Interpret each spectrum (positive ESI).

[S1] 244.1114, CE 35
ms2 = [(60.0816, 17, "C3H10N+ protonated trimethylamine"), (126.0248, 16, "C5H6N2S+•"), (141.0481, 100, "C6H9N2S+ (loss of C4H9NO2)"), (198.1123, 4), (200.1217, 50, "C9H18N3S+ (loss of CO2)"), (218.8516, 2), (226.1075, 6), (226.1801, 3), (244.1115, 18, "C10H18N3O2S+ (precursor)")]
Which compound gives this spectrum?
Likely S-methyl-ergothioneine, CSc1ncc(CC(C(=O)[O-])[N+](C)(C)C)[nH]1 (C10H17N3O2S, [M+H]+). Class: Carboxylic acids and derivatives. Retention 456 s.
Candidates for C10H17N3O2S [M+H]+, with the chance of each: 80% S-methyl-ergothioneine, CSc1ncc(CC(C(=O)[O-])[N+](C)(C)C)[nH]1; 20% none of these

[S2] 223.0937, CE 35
ms2 = [(112.0508, 100, "C4H6N3O+ (loss of C4H5N3O)"), (216.0590, 3)]
Best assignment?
Likely Cytosine, N=c1ccnc(O)[nH]1 (C4H5N3O, [2M+H]+). Class: Diazines. This ion alone may not settle the call. Retention 457 s.

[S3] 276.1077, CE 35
ms2 = [(84.0450, 14, "C4H6NO+ (loss of C7H12O6)"), (96.0449, 8, "C5H6NO+ (loss of C6H12O6)"), (98.0605, 8, "C5H8NO+ (loss of C6H10O6)"), (126.0551, 32, "C6H8NO2+ (loss of C5H10O5)"), (138.0550, 100, "C7H8NO2+ (loss of C4H10O5)"), (144.0655, 25, "C6H10NO3+ (loss of C5H8O4)"), (168.0655, 24, "C8H10NO3+ (loss of C3H8O4)"), (186.0761, 19, "C8H12NO4+ (loss of C3H6O3)"), (234.1852, 12), (276.1076, 11, "C11H18NO7+ (precursor)")]
What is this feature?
[M+H-H2O]+ of C11H19NO8; best candidate, uncertain: N-Acetylmuramic Acid, CC(=O)NC1C(O)OC(CO)C(O)C1OC(C)C(=O)O. Class: Organooxygen compounds. Retention 461 s.
Candidates, with the chance of each: 51% N-Acetylmuramic Acid, CC(=O)NC1C(O)OC(CO)C(O)C1OC(C)C(=O)O as [M+H-H2O]+; 13% CC(O)=NC1C2OCC(O2)C(O)C1OC(C)C(=O)O as [M+H]+; 36% none of these

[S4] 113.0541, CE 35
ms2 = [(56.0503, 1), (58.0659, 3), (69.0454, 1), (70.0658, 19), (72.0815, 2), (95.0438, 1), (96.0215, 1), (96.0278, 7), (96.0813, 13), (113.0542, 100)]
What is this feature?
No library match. No formula scored well. Mass differences fit NH3 to 96.0278. The spectrum may be mixed. Retention 463 s.

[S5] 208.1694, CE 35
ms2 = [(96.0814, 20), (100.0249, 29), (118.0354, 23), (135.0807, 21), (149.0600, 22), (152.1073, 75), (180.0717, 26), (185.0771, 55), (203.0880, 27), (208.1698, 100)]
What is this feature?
Tentative composition C13H22NO+. The spectrum may be mixed. Retention 464 s.

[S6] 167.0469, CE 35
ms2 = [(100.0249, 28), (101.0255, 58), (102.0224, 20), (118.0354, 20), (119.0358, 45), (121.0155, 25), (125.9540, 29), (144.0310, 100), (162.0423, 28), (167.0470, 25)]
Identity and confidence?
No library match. No formula scored well. The spectrum may be mixed. Retention 467 s.

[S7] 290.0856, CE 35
ms2 = [(174.0387, 100, "C5H5N5NaO+ (loss of C5H8O3)"), (290.0857, 23, "C10H13N5NaO4+ (precursor)")]
Best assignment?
Likely 2'-Deoxyguanosine, N=c1nc(O)c2ncn(C3CC(O)C(CO)O3)c2[nH]1 (C10H13N5O4, [M+Na]+). This ion alone may not settle the call. Retention 469 s.

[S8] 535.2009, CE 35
ms2 = [(58.9806, 2), (97.9622, 2), (152.0568, 100, "C5H6N5O+ (*n1cnc2c(O)nc(=N)[nH]c21)"), (226.9552, 3), (268.1044, 3), (282.1364, 2), (426.3201, 2)]
What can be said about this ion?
Likely 2'-Deoxyguanosine, N=c1nc(O)c2ncn(C3CC(O)C(CO)O3)c2[nH]1 (C10H13N5O4, [2M+H]+). This ion alone may not settle the call. Retention 475 s.

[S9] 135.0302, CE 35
ms2 = [(56.9522, 7), (65.0142, 6, "C3HN2+ (loss of C2H2N2O)"), (68.0139, 17, "C3H2NO+ (loss of C2HN3)"), (70.0408, 11), (80.0250, 70, "C3H2N3+ (loss of C2HNO)"), (93.0087, 33, "C4HN2O+ (loss of CH2N2)"), (107.0357, 100, "C4H3N4+ (loss of CO)"), (135.0303, 92, "C5H3N4O+ (precursor)")]
Best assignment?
C5H3N4O+; most likely C5H2N4O as [M+H]+. No structure assigned. Retention 477 s.
Candidates for C5H2N4O [M+H]+, with the chance of each: 18% 6-oxopurine, O=C1N=CN=C2N=CN=C12; 5% imidazo[4,5-b]pyrazin-5-one, O=C1C=NC2=NC=NC2=N1; 5% imidazo[4,5-c]pyridazin-4-one, O=C1C=NN=C2N=CN=C12; 4% pyrazolo[3,4-b]pyrazin-5-one, O=C1C=NC2=NN=CC2=N1; 68% none of these

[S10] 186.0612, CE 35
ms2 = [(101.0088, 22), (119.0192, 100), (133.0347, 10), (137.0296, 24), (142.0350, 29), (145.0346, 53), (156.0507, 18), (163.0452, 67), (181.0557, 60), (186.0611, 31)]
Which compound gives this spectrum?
Probably not a sample metabolite as such: magnesium adduct ion, MgC6H12NO4+. Retention 481 s.

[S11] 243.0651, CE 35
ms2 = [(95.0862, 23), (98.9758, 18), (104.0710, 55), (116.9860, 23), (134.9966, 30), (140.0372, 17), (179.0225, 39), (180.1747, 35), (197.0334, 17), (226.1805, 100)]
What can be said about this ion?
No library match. No formula scored well. By mass alone: 104.0710 C4H10NO2+. Retention 483 s.

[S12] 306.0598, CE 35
ms2 = [(185.0271, 3), (190.0126, 73, "C5H5KN5O+ (loss of C5H8O3)"), (215.9172, 10), (226.0254, 1), (258.0252, 1), (306.0611, 100, "C10H13KN5O4+ (precursor)")]
What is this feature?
Likely 2'-Deoxyguanosine, N=c1nc(O)c2ncn(C3CC(O)C(CO)O3)c2[nH]1 (C10H13N5O4, [M+K]+). This ion alone may not settle the call. Retention 485 s.

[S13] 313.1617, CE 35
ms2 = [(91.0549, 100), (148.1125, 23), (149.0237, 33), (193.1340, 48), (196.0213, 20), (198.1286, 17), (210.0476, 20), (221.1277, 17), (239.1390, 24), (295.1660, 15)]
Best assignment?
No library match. No formula scored well. By mass alone: 91.0549 C7H7+. Retention 491 s.

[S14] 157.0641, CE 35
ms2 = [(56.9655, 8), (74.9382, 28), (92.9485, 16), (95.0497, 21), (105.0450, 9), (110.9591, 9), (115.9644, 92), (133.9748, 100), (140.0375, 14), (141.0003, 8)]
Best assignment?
Ion formula C3H13N2O3S+; adduct and structure open. This ion alone may not settle the call. Some main peaks are unassigned, so the spectrum may be mixed. Retention 491 s.

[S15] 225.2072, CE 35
ms2 = [(70.0659, 19, "C4H8N+ (loss of C8H17N3)"), (96.0813, 100, "C6H10N+ (loss of C6H15N3)"), (113.1077, 13, "C6H13N2+ (loss of C6H12N2)"), (134.9993, 18), (139.1231, 23, "C8H15N2+ (loss of C4H10N2)"), (158.0149, 14), (176.0254, 24), (184.0018, 22), (208.1808, 73, "C12H22N3+ (loss of NH3)"), (225.2071, 71, "C12H25N4+ (precursor)")]
Best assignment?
C12H25N4+; most likely C12H24N4 as [M+H]+. No structure assigned. Retention 494 s.
Candidates for C12H24N4 [M+H]+, with the chance of each: 24% CC1CC2NC(C)NC3NC(C)CC(N1)C23; 15% 5,12-dimethyl-1,4,8,11-tetrazacyclotetradeca-4,11-diene, CC1=NCCNCCC(C)=NCCNCC1; 6% CC1CC2NC(C)CC3NC(C)CC(N1)N32; 55% none of these

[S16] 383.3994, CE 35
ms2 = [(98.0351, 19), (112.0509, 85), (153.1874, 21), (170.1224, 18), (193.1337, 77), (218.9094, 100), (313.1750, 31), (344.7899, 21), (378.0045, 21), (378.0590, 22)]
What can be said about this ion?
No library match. No formula scored well. By mass alone: 112.0509 C4H6N3O+, 98.0351 C3H4N3O+. Retention 505 s.

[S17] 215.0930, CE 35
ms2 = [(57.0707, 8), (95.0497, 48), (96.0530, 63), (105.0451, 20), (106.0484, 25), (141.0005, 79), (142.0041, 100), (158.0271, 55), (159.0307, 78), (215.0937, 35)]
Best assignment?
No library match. No formula scored well. Mass differences fit C4H8 to 159.0307. By mass alone: 105.0451 C6H5N2+, 95.0497 C6H7O+. Retention 506 s.

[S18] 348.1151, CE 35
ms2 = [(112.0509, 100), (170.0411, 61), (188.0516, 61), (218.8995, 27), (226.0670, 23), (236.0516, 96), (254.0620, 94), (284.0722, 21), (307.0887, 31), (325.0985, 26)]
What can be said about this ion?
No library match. Candidate ion formulas, none certain: C11H18N5O8+ 0.63. If right, neutral C11H17N5O8, [M+H]+. Assuming C11H18N5O8+: main product ions: 307.0887 C9H15N4O8+, 254.0620 C6H12N3O8+, 236.0516 C6H10N3O7+, 226.0670 C5H12N3O7+, 112.0509 C4H6N3O+. Retention 515 s.

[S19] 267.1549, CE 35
ms2 = [(126.0552, 34, "C6H8NO2+ (loss of C4H15NO4)"), (134.0326, 90), (135.0360, 68), (138.0551, 96, "C7H8NO2+ (loss of C3H15NO4)"), (144.0654, 23, "C6H10NO3+ (loss of C4H13NO3)"), (168.0657, 40, "C8H10NO3+ (loss of C2H13NO3)"), (186.0763, 34, "C8H12NO4+ (loss of C2H11NO2)"), (204.0870, 100, "C8H14NO5+ (loss of C2H9NO)"), (218.8036, 32), (222.0975, 33, "C8H16NO6+ (loss of C2H7N)")]
What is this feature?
C10H23N2O6+; most likely C10H19NO6 as [M+NH4]+. No structure assigned. Class: Organooxygen compounds. Retention 521 s.
Candidates for C10H19NO6 [M+NH4]+, with the chance of each: 28% CCOC1OC(CO)C(O)C(O)C1NC(C)=O; 72% none of these

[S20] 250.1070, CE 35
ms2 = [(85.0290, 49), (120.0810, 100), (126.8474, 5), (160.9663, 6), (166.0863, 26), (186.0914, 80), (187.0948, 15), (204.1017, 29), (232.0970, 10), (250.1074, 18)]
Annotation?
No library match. No formula scored well. Mass differences fit H2O to 232.0970, CH2O2 to 204.1017, CH2O2 + H2O to 186.0914. By mass alone: 120.0810 C8H10N+, 85.0290 C4H5O2+. Retention 529 s.

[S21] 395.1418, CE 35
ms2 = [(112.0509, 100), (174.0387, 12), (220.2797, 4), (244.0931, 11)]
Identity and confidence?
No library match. Candidate ion formulas, none certain: C14H19N8O6+ 0.10. By mass alone: 112.0509 C4H6N3O+. Retention 529 s.

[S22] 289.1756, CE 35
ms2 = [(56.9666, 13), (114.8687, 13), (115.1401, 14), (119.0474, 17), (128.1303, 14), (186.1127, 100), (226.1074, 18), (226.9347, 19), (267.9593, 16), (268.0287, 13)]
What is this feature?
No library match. No formula scored well. Retention 536 s.

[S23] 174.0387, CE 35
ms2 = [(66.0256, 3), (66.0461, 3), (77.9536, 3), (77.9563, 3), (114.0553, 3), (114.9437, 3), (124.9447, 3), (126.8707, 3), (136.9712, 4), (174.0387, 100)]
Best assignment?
Ion formula C5H5N5NaO+; adduct and structure open. This ion alone may not settle the call. Retention 542 s.

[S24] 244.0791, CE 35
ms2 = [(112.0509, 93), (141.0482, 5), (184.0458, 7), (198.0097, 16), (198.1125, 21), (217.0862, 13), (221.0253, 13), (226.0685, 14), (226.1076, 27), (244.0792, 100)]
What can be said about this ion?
Ion formula C8H15NNaO6+; adduct and structure open. This ion alone may not settle the call. Retention 547 s.

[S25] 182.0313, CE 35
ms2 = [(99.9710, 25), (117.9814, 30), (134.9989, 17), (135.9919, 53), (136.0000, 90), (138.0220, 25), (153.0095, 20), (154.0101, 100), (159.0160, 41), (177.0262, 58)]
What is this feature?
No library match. No formula scored well. The spectrum may be mixed. Retention 550 s.

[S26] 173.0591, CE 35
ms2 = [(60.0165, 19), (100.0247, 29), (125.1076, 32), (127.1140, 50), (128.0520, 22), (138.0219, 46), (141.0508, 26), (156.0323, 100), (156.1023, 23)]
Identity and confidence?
Ion formula C3H13N2O4S+; adduct and structure open. This ion alone may not settle the call. Retention 553 s.

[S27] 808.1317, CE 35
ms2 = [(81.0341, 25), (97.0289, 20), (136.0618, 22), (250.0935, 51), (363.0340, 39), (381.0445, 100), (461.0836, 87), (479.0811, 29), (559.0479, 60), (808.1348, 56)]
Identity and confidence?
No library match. No formula scored well. By mass alone: 136.0618 C5H6N5+, 97.0289 C5H5O2+, 81.0341 C5H5O+. Retention 577 s.

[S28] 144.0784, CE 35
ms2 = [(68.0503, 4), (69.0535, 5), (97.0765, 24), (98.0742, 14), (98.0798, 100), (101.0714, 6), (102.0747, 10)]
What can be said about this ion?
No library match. No formula scored well. By mass alone: 101.0714 C4H9N2O+, 97.0765 C5H9N2+. The spectrum may be mixed. Retention 594 s.

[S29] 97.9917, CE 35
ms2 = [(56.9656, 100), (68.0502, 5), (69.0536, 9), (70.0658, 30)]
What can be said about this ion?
Reads as inorganic or metal-containing ion. The spectrum may be mixed. Retention 595 s.

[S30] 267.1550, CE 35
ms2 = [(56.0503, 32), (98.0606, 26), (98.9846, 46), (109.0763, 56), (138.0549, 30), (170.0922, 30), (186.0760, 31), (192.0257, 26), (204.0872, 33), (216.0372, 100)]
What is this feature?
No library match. No formula scored well. By mass alone: 98.0606 C5H8NO+. Retention 595 s.

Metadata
MS platform: Q Exactive
Method: HILIC positive mode DDA
Material: standard mix of compounds in water
Run type: standard
This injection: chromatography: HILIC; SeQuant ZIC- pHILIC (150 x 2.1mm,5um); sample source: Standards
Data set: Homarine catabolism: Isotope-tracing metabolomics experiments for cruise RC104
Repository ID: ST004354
